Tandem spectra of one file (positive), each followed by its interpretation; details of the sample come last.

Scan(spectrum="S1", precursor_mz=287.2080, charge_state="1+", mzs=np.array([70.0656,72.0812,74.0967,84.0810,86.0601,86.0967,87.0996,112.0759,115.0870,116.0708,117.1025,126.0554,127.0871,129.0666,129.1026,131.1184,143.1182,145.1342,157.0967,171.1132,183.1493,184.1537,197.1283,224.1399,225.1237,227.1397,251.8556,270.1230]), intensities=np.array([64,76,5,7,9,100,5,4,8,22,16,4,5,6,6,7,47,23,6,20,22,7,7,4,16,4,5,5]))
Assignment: Tentative composition C13H27N4O3+. Confidence 0.56. Eluted at 1.3 min.
Peak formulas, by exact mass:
- m/z 227.1397 C11H19N2O3+ loss of C2H8N2
- m/z 224.1399 C11H18N3O2+ loss of C2H9NO
- m/z 197.1283 C10H17N2O2+ loss of C3H10N2O
- m/z 183.1493 C10H19N2O+ loss of C3H8N2O2
- m/z 171.1132 C8H15N2O2+ loss of C5H12N2O
- m/z 157.0967 C7H13N2O2+ loss of C6H14N2O
- m/z 145.1342 C7H17N2O+ loss of C6H10N2O2
- m/z 143.1182 C7H15N2O+ loss of C6H12N2O2
- m/z 131.1184 C6H15N2O+ loss of C7H12N2O2
- m/z 129.1026 C6H13N2O+ loss of C7H14N2O2
- m/z 129.0666 C5H9N2O2+ loss of C8H18N2O
- m/z 127.0871 C6H11N2O+ loss of C7H16N2O2
- m/z 117.1025 C5H13N2O+ loss of C8H14N2O2
- m/z 116.0708 C5H10NO2+ loss of C8H17N3O
- m/z 115.0870 C5H11N2O+ loss of C8H16N2O2
- m/z 112.0759 C6H10NO+ loss of C7H17N3O2
- m/z 86.0967 C5H12N+
- m/z 86.0601 C4H8NO+
- m/z 84.0810 C5H10N+
- m/z 74.0967 C4H12N+
- m/z 72.0812 C4H10N+
- m/z 70.0656 C4H8N+

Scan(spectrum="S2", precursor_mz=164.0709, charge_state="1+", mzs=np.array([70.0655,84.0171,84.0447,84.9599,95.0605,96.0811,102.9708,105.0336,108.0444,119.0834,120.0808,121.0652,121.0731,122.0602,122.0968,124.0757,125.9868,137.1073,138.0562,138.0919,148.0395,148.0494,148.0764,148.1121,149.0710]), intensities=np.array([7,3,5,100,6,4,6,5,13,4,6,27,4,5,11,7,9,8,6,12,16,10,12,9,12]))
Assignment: Tentative composition C9H10NO2+. Much of the strong signal is not assigned to this ion. Eluted at 1.5 min.

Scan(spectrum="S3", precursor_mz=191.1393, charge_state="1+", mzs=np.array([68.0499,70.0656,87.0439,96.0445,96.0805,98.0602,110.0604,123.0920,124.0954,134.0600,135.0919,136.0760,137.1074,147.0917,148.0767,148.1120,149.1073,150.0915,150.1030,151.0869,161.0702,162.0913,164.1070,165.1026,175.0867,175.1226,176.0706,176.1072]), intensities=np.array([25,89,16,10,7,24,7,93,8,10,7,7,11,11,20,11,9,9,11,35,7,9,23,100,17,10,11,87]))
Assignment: Tentative composition C8H19N2O3+. This scan alone may not settle the call. Much of the strong signal is not assigned to this ion. Eluted at 1.2 min.

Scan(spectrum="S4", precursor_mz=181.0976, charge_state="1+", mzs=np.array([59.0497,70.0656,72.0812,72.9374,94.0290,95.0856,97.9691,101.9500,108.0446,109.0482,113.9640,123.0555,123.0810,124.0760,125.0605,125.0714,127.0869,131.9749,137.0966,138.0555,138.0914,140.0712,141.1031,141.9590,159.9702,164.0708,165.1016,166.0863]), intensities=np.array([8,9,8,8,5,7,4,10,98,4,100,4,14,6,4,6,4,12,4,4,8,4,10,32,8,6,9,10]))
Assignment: Ion formula C9H13N2O2+; adduct and structure open. This scan alone may not settle the call. Much of the strong signal is not assigned to this ion. Eluted at 1.5 min.

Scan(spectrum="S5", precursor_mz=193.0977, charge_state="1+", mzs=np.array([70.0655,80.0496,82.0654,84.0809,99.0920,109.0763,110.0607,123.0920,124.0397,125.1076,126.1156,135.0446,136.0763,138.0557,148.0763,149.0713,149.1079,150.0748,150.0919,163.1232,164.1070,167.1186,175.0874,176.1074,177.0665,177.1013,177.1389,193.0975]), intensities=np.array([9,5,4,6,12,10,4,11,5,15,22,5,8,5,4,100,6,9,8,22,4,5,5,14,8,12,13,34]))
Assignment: Tentative composition C10H13N2O2+. Confidence 0.63. Eluted at 1.3 min.
Peak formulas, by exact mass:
- m/z 193.0975 precursor
- m/z 177.0665 C9H9N2O2+ loss of CH4
- m/z 175.0874 C10H11N2O+ loss of H2O
- m/z 150.0919 C9H12NO+ loss of HNCO
- m/z 149.1079 C9H13N2+ loss of CO2
- m/z 149.0713 C8H9N2O+ loss of C2H4O
- m/z 148.0763 C9H10NO+ loss of CH3NO
- m/z 138.0557 C7H8NO2+ loss of C3H5N
- m/z 136.0763 C8H10NO+ loss of C2H3NO
- m/z 135.0446 C8H7O2+ loss of C2H6N2
- m/z 124.0397 C6H6NO2+ loss of C4H7N
- m/z 123.0920 C7H11N2+ loss of C3H2O2
- m/z 109.0763 C6H9N2+ loss of C4H4O2
- m/z 84.0809 C5H10N+ loss of C5H3NO2
- m/z 82.0654 C5H8N+ loss of C5H5NO2
- m/z 80.0496 C5H6N+ loss of C5H7NO2
- m/z 70.0655 C4H8N+ loss of C6H5NO2

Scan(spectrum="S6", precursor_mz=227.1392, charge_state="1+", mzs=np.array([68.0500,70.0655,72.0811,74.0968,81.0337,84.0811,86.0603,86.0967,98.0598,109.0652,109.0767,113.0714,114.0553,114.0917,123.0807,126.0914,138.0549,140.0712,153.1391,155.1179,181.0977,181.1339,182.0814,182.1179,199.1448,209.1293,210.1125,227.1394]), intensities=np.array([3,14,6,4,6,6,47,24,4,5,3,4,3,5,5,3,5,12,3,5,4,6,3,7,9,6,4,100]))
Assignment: Tentatively cyclo(L-Leu-L-4-Hyp), CC(C)CC1NC(=O)C2CC(O)CN2C1=O or a related isomer (C11H18N2O3, [M+H]+). Class: Carboxylic acids and derivatives. Confidence 0.56. Eluted at 1.3 min.
Peak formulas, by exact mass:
- m/z 227.1394 precursor
- m/z 210.1125 C11H16NO3+ loss of NH3
- m/z 209.1293 C11H17N2O2+ loss of H2O
- m/z 199.1448 C10H19N2O2+ loss of CO
- m/z 182.1179 C10H16NO2+ loss of CH3NO
- m/z 182.0814 C9H12NO3+ loss of C2H7N
- m/z 181.1339 C10H17N2O+ loss of CH2O2
- m/z 181.0977 C9H13N2O2+ loss of C2H6O
- m/z 155.1179 C8H15N2O+ loss of C3H4O2
- m/z 153.1391 C9H17N2+ loss of C2H2O3
- m/z 140.0712 C7H10NO2+ loss of C4H9NO
- m/z 138.0549 C7H8NO2+ loss of C4H11NO
- m/z 126.0914 C7H12NO+ loss of C4H7NO2
- m/z 123.0807 C8H11O+ loss of C3H8N2O2
- m/z 114.0917 C6H12NO+ loss of C5H7NO2
- m/z 114.0553 C5H8NO2+ loss of C6H11NO
- m/z 113.0714 C5H9N2O+ loss of C6H10O2
- m/z 109.0767 C6H9N2+ loss of C5H10O3
- m/z 109.0652 C7H9O+ loss of C4H10N2O2
- m/z 98.0598 C5H8NO+ loss of C6H11NO2
- m/z 86.0967 C5H12N+ loss of C6H7NO3
- m/z 86.0603 C4H8NO+ loss of C7H11NO2
- m/z 84.0811 C5H10N+ loss of C6H9NO3
- m/z 81.0337 C5H5O+ loss of C6H14N2O2
- m/z 74.0968 C4H12N+ loss of C7H7NO3
- m/z 72.0811 C4H10N+ loss of C7H9NO3
- m/z 70.0655 C4H8N+ loss of C7H11NO3
- m/z 68.0500 C4H6N+ loss of C7H13NO3
Chance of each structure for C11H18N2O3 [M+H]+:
- cyclo(L-Leu-L-4-Hyp), CC(C)CC1NC(=O)C2CC(O)CN2C1=O (0.19)
- CC(C)CC1NC(=O)C2C(O)CCN2C1=O (0.09)
- CCC(C)C1NC(=O)C2CC(O)CN2C1=O (0.04)
- none of these (0.68)

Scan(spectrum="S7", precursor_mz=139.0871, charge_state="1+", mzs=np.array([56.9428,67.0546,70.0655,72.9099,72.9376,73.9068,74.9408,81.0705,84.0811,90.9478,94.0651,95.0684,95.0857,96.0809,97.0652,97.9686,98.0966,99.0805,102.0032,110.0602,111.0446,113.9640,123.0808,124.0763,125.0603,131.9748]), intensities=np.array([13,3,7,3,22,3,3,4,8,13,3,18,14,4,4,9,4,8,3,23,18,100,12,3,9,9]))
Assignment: Tentative composition C7H11N2O+. This scan alone may not settle the call. Much of the strong signal is not assigned to this ion. Eluted at 1.4 min.

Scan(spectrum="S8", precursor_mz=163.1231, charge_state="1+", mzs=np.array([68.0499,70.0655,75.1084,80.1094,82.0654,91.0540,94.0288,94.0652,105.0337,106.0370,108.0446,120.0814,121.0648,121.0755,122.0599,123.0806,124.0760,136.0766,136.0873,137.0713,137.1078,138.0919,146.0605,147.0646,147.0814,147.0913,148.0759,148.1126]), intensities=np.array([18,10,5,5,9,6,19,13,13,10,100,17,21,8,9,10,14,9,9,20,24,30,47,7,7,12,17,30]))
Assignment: Likely formula C10H14N2 ([M+H]+, ion C10H15N2+). Much of the strong signal is not assigned to this ion. Eluted at 1.3 min.

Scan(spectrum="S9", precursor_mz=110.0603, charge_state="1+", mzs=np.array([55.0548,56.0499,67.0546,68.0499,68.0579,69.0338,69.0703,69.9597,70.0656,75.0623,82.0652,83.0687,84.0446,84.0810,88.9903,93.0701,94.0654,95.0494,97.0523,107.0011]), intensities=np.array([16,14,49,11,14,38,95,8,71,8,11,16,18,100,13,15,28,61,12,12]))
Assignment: Ion formula C6H8NO+; adduct and structure open. Eluted at 1.3 min.

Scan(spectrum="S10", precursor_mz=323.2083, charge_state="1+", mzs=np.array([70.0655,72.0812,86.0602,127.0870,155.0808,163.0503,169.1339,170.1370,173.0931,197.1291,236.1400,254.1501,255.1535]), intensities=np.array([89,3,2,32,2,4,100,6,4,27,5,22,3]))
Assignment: Likely formula C16H26N4O3 ([M+H]+, ion C16H27N4O3+). Confidence 0.85. Eluted at 1.3 min.
Peak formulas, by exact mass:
- m/z 254.1501 C12H20N3O3+ loss of C4H7N
- m/z 236.1400 C12H18N3O2+ loss of C4H9NO
- m/z 197.1291 C10H17N2O2+ loss of C6H10N2O
- m/z 169.1339 C9H17N2O+ loss of C7H10N2O2
- m/z 163.0503 C8H7N2O2+ loss of C8H20N2O
- m/z 127.0870 C6H11N2O+ loss of C10H16N2O2
- m/z 70.0655 C4H8N+

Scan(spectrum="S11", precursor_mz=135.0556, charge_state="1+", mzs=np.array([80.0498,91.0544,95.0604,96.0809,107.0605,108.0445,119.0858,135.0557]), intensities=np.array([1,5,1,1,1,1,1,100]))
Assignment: Ion formula C7H7N2O+; adduct and structure open. Eluted at 1.2 min.

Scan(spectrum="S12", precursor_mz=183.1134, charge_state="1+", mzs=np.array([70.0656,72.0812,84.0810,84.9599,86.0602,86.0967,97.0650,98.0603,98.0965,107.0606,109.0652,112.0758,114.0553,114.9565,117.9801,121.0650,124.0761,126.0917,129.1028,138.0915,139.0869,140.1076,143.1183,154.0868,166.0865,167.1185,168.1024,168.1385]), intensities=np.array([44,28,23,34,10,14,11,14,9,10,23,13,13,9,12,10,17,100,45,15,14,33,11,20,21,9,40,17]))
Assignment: Likely formula C9H14N2O2 ([M+H]+, ion C9H15N2O2+). Confidence 0.79. Eluted at 1.4 min.
Peak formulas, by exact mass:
- m/z 166.0865 C9H12NO2+ loss of NH3
- m/z 154.0868 C8H12NO2+ loss of CH3N
- m/z 140.1076 C8H14NO+ loss of HNCO
- m/z 139.0869 C7H11N2O+ loss of C2H4O
- m/z 138.0915 C8H12NO+ loss of CH3NO
- m/z 129.1028 C6H13N2O+ loss of C3H2O
- m/z 126.0917 C7H12NO+ loss of C2H3NO
- m/z 124.0761 C7H10NO+ loss of C2H5NO
- m/z 121.0650 C8H9O+ loss of CH6N2O
- m/z 114.0553 C5H8NO2+ loss of C4H7N
- m/z 112.0758 C6H10NO+ loss of C3H5NO
- m/z 109.0652 C7H9O+ loss of C2H6N2O
- m/z 107.0606 C6H7N2+ loss of C3H8O2
- m/z 98.0965 C6H12N+ loss of C3H3NO2
- m/z 98.0603 C5H8NO+ loss of C4H7NO
- m/z 97.0650 C6H9O+ loss of C3H6N2O
- m/z 86.0967 C5H12N+ loss of C4H3NO2
- m/z 86.0602 C4H8NO+ loss of C5H7NO
- m/z 84.0810 C5H10N+ loss of C4H5NO2
- m/z 72.0812 C4H10N+ loss of C5H5NO2
- m/z 70.0656 C4H8N+ loss of C5H7NO2

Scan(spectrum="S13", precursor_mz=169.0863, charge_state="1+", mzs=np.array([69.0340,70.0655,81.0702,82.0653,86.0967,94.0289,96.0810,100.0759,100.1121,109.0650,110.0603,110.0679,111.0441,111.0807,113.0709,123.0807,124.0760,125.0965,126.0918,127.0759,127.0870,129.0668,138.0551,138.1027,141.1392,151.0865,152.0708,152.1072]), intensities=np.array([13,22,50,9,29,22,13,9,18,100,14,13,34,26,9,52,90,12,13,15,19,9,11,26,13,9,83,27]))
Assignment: Neutral losses: C2H2O to 127.0759, CO2 to 125.0965, CH2O2 to 123.0807, C2H4O2 to 109.0650. Low-mass fragments fit 138.0551 C7H8NO2+, 127.0870 C6H11N2O+, 127.0759 C7H11O2+, 125.0965 C8H13O+, 124.0760 C7H10NO+, 123.0807 C8H11O+, 113.0709 C5H9N2O+, 111.0807 C7H11O+, 111.0441 C6H7O2+, 110.0603 C6H8NO+, 109.0650 C7H9O+, 100.0759 C5H10NO+, 96.0810 C6H10N+, 94.0289 C5H4NO+, 81.0702 C6H9+, 69.0340 C4H5O+. Eluted at 1.2 min.

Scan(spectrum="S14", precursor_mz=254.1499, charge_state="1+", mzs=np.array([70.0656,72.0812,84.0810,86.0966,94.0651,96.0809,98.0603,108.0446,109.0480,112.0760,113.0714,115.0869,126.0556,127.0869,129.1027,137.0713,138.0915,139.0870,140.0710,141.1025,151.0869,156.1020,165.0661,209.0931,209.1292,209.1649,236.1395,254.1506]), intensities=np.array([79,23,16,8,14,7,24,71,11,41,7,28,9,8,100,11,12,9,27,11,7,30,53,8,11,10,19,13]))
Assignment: Tentative composition C12H20N3O3+. This scan alone may not settle the call. Confidence 0.74. Eluted at 1.3 min.
Peak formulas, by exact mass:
- m/z 254.1506 precursor
- m/z 236.1395 C12H18N3O2+ loss of H2O
- m/z 209.1292 C11H17N2O2+ loss of CH3NO
- m/z 209.0931 C10H13N2O3+ loss of C2H7N
- m/z 165.0661 C8H9N2O2+ loss of C4H11NO
- m/z 156.1020 C8H14NO2+ loss of C4H6N2O
- m/z 151.0869 C8H11N2O+ loss of C4H9NO2
- m/z 141.1025 C7H13N2O+ loss of C5H7NO2
- m/z 140.0710 C7H10NO2+ loss of C5H10N2O
- m/z 139.0870 C7H11N2O+ loss of C5H9NO2
- m/z 138.0915 C8H12NO+ loss of C4H8N2O2
- m/z 137.0713 C7H9N2O+ loss of C5H11NO2
- m/z 129.1027 C6H13N2O+ loss of C6H7NO2
- m/z 127.0869 C6H11N2O+ loss of C6H9NO2
- m/z 126.0556 C6H8NO2+ loss of C6H12N2O
- m/z 115.0869 C5H11N2O+ loss of C7H9NO2
- m/z 113.0714 C5H9N2O+ loss of C7H11NO2
- m/z 112.0760 C6H10NO+ loss of C6H10N2O2
- m/z 108.0446 C6H6NO+ loss of C6H14N2O2
- m/z 98.0603 C5H8NO+ loss of C7H12N2O2
- m/z 96.0809 C6H10N+ loss of C6H10N2O3
- m/z 94.0651 C6H8N+ loss of C6H12N2O3
- m/z 86.0966 C5H12N+ loss of C7H8N2O3
- m/z 84.0810 C5H10N+ loss of C7H10N2O3
- m/z 72.0812 C4H10N+ loss of C8H10N2O3
- m/z 70.0656 C4H8N+ loss of C8H12N2O3

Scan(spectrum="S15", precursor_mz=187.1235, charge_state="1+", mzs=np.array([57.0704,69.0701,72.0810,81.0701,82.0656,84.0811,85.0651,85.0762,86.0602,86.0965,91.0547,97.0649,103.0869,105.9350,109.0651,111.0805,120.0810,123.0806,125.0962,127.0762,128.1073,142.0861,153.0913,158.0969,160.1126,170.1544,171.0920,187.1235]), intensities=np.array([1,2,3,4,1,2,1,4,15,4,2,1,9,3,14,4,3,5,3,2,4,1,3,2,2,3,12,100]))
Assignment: Tentative composition C12H15N2+. The call may need more than this one scan. Eluted at 1.4 min.

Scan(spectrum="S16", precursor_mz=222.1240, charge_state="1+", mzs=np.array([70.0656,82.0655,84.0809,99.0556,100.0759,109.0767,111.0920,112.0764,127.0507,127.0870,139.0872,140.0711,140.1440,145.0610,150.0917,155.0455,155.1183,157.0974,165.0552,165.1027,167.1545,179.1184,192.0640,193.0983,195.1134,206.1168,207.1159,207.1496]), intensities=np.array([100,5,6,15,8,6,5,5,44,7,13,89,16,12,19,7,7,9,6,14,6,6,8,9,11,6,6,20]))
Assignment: Tentative composition C11H16N3O2+. Confidence 0.88. Eluted at 1.4 min.
Peak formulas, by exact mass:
- m/z 195.1134 C10H15N2O2+ loss of HCN
- m/z 193.0983 C10H13N2O2+ loss of CH3N
- m/z 179.1184 C10H15N2O+ loss of HNCO
- m/z 165.1027 C9H13N2O+ loss of C2H3NO
- m/z 157.0974 C7H13N2O2+ loss of C4H3N
- m/z 155.1183 C8H15N2O+ loss of C3HNO
- m/z 150.0917 C9H12NO+ loss of C2H4N2O
- m/z 140.0711 C7H10NO2+ loss of C4H6N2
- m/z 139.0872 C7H11N2O+ loss of C4H5NO
- m/z 127.0870 C6H11N2O+ loss of C5H5NO
- m/z 127.0507 C5H7N2O2+ loss of C6H9N
- m/z 112.0764 C6H10NO+ loss of C5H6N2O
- m/z 111.0920 C6H11N2+ loss of C5H5NO2
- m/z 109.0767 C6H9N2+ loss of C5H7NO2
- m/z 100.0759 C5H10NO+ loss of C6H6N2O
- m/z 99.0556 C4H7N2O+ loss of C7H9NO
- m/z 84.0809 C5H10N+ loss of C6H6N2O2
- m/z 82.0655 C5H8N+ loss of C6H8N2O2
- m/z 70.0656 C4H8N+ loss of C7H8N2O2

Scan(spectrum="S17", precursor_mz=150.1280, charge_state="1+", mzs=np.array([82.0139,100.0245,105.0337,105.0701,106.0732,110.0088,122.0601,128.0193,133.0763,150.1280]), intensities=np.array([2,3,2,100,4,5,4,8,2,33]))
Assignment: Ion formula C10H16N+; adduct and structure open. This scan alone may not settle the call. Confidence 0.98. Eluted at 1.2 min.
Peak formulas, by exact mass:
- m/z 150.1280 precursor
- m/z 105.0701 C8H9+ loss of C2H7N

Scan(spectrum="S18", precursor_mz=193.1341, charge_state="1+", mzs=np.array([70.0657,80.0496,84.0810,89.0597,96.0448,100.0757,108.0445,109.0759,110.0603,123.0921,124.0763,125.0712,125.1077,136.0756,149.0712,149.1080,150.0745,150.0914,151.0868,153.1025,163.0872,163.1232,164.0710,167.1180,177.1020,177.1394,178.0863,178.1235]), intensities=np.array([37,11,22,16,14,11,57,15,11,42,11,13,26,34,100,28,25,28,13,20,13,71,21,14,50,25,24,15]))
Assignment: Tentative composition C11H17N2O+. This scan alone may not settle the call. Confidence 0.83. Eluted at 1.3 min.
Peak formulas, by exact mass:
- m/z 177.1020 C10H13N2O+ loss of CH4
- m/z 167.1180 C9H15N2O+ loss of C2H2
- m/z 163.1232 C10H15N2+ loss of CH2O
- m/z 163.0872 C9H11N2O+ loss of C2H6
- m/z 153.1025 C8H13N2O+ loss of C3H4
- m/z 151.0868 C8H11N2O+ loss of C3H6
- m/z 150.0914 C9H12NO+ loss of C2H5N
- m/z 149.1080 C9H13N2+ loss of C2H4O
- m/z 149.0712 C8H9N2O+ loss of C3H8
- m/z 136.0756 C8H10NO+ loss of C3H7N
- m/z 125.1077 C7H13N2+ loss of C4H4O
- m/z 125.0712 C6H9N2O+ loss of C5H8
- m/z 124.0763 C7H10NO+ loss of C4H7N
- m/z 123.0921 C7H11N2+ loss of C4H6O
- m/z 110.0603 C6H8NO+ loss of C5H9N
- m/z 109.0759 C6H9N2+ loss of C5H8O
- m/z 108.0445 C6H6NO+ loss of C5H11N
- m/z 100.0757 C5H10NO+ loss of C6H7N
- m/z 96.0448 C5H6NO+ loss of C6H11N
- m/z 84.0810 C5H10N+ loss of C6H7NO
- m/z 80.0496 C5H6N+ loss of C6H11NO
- m/z 70.0657 C4H8N+ loss of C7H9NO

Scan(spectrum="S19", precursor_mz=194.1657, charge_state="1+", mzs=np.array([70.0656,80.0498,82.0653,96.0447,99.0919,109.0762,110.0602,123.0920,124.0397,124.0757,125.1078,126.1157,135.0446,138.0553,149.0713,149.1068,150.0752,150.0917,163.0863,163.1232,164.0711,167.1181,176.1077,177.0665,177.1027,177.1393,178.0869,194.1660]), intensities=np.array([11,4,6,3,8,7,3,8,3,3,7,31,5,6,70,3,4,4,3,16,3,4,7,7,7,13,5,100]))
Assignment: Tentative composition C11H20N3+. Another ion of the same compound would help confirm this. Confidence 0.64. Eluted at 1.3 min.
Peak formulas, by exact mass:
- m/z 194.1660 precursor
- m/z 177.1393 C11H17N2+ loss of NH3
- m/z 163.1232 C10H15N2+ loss of CH5N
- m/z 149.1068 C9H13N2+ loss of C2H7N
- m/z 125.1078 C7H13N2+ loss of C4H7N
- m/z 123.0920 C7H11N2+ loss of C4H9N
- m/z 109.0762 C6H9N2+ loss of C5H11N
- m/z 99.0919 C5H11N2+ loss of C6H9N
- m/z 82.0653 C5H8N+ loss of C6H12N2
- m/z 80.0498 C5H6N+ loss of C6H14N2
- m/z 70.0656 C4H8N+ loss of C7H12N2

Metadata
Organism: Homo sapiens
Acquired on: Q Exactive
Treatment: hydrogen peroxide bleaching
Material: tooth crown (enamel and dentin)
Method: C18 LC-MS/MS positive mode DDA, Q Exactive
Study: phase 3 300 human teeth samples
